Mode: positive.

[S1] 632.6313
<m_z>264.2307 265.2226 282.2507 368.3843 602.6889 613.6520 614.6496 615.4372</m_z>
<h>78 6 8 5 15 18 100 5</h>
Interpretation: Ion formula C42H82NO2+; adduct and structure open. A better scan would help confirm this. Some main peaks are unassigned, so the spectrum may be mixed. Eluted at 3707 s.

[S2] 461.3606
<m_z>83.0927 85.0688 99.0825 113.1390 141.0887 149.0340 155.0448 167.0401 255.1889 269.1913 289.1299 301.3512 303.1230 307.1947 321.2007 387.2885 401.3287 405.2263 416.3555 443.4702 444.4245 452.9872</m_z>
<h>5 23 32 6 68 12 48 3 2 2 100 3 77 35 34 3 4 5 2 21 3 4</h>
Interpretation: Ion formula C29H49O4+; adduct and structure open. A better scan would help confirm this. Some main peaks are unassigned, so the spectrum may be mixed. Eluted at 3780 s.

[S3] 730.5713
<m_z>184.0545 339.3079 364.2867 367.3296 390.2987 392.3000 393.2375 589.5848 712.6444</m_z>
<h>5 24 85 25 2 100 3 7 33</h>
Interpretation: Ion formula C41H81NO7P+; adduct and structure open. A better scan would help confirm this. Eluted at 3755 s.

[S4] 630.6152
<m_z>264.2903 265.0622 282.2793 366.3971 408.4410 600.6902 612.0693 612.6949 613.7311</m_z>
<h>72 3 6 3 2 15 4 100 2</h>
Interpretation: Ion formula C42H80NO2+; adduct and structure open. A better scan would help confirm this. Some main peaks are unassigned, so the spectrum may be mixed. Eluted at 3712 s.

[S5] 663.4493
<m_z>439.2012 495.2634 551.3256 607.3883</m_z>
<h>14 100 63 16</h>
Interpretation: Likely Tris(2,4-di-tert-butylphenyl)phosphate, CC(C)(C)c1ccc(OP(=O)(Oc2ccc(C(C)(C)C)cc2C(C)(C)C)Oc2ccc(C(C)(C)C)cc2C(C)(C)C)c(C(C)(C)C)c1 (C42H63O4P, [M+H]+). Class: Organic phosphoric acids and derivatives. Eluted at 3752 s.
Peaks: 439.2012 C26H32O4P+; 495.2634 C30H40O4P+; 551.3256 C34H48O4P+; 607.3883 C38H56O4P+ (C4H8 lost)
Candidates for C42H63O4P [M+H]+, with the chance of each: Tris(2,4-di-tert-butylphenyl)phosphate, CC(C)(C)c1ccc(OP(=O)(Oc2ccc(C(C)(C)C)cc2C(C)(C)C)Oc2ccc(C(C)(C)C)cc2C(C)(C)C)c(C(C)(C)C)c1: 0.80; tris(3,5-ditert-butylphenyl) phosphate, CC(C)(C)c1cc(OP(=O)(Oc2cc(C(C)(C)C)cc(C(C)(C)C)c2)Oc2cc(C(C)(C)C)cc(C(C)(C)C)c2)cc(C(C)(C)C)c1: 0.04; none of these: 0.16

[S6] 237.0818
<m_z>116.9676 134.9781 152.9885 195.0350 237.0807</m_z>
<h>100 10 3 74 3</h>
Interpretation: Likely calcium adduct ion: CaC8H21O3S+. Eluted at 3738 s.

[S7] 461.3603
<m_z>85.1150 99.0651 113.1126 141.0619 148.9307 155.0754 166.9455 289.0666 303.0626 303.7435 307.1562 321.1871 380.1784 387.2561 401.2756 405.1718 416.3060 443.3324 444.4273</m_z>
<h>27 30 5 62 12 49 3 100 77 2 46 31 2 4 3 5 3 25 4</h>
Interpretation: Ion formula C29H49O4+; adduct and structure open. A better scan would help confirm this. Some main peaks are unassigned, so the spectrum may be mixed. Eluted at 3705 s.

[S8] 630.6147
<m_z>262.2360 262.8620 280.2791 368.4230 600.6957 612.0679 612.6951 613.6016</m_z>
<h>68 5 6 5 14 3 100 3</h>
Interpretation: Ion formula C42H80NO2+; adduct and structure open. A better scan would help confirm this. Some main peaks are unassigned, so the spectrum may be mixed. Eluted at 3772 s.

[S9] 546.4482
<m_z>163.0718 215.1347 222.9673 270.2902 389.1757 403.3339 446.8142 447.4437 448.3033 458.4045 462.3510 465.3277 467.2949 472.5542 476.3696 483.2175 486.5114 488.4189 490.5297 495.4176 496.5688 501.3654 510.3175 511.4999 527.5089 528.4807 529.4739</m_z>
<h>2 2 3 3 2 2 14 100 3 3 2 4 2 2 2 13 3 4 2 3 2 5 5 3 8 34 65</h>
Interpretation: Ion formula C34H60NO4+; adduct and structure open. A better scan would help confirm this. Eluted at 3726 s.

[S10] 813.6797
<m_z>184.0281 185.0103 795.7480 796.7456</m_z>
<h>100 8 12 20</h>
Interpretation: Tentative composition C47H94N2O6P+. Eluted at 3745 s.
Peaks: 184.0281 C8H9O3P+•; 185.0103 C6H6N2O3P+

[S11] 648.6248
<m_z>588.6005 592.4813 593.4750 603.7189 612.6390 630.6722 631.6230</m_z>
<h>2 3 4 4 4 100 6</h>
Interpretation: Ion formula C42H82NO3+; adduct and structure open. A better scan would help confirm this. Some main peaks are unassigned, so the spectrum may be mixed. Eluted at 3774 s.

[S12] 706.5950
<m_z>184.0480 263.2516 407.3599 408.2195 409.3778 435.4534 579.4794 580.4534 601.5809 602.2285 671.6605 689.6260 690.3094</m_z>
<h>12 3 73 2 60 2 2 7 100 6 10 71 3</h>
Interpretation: Ion formula C43H80NO6+; adduct and structure open. A better scan would help confirm this. Eluted at 3701 s.

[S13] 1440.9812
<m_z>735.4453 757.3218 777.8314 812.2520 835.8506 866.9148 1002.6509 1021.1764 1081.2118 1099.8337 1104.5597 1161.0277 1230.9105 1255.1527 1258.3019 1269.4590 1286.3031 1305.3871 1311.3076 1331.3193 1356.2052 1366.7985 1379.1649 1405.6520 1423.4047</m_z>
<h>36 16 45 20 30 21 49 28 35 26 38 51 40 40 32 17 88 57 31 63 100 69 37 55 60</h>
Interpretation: Tentative composition C79H144NO17P2+. Some main peaks are unassigned, so the spectrum may be mixed. Eluted at 3761 s.

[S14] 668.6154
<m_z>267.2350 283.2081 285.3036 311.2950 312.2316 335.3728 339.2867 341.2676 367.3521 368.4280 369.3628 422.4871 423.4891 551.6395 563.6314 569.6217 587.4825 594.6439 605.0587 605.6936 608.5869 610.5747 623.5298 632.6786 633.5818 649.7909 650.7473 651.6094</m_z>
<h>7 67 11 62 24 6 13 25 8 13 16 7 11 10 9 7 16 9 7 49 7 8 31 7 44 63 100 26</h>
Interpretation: Tentative composition C41H82NO5+. Eluted at 3699 s.

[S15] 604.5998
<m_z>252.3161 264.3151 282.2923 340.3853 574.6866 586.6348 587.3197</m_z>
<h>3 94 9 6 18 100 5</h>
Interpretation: Ion formula C40H78NO2+; adduct and structure open. A better scan would help confirm this. Some main peaks are unassigned, so the spectrum may be mixed. Eluted at 3721 s.

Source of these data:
Source: Mus musculus
Instrument: LTQ Orbitrap Velos Pro
Method: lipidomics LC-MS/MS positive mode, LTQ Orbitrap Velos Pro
Treatment: mock inoculation (PBS)
Material: lung
Time: 7 days
Dataset: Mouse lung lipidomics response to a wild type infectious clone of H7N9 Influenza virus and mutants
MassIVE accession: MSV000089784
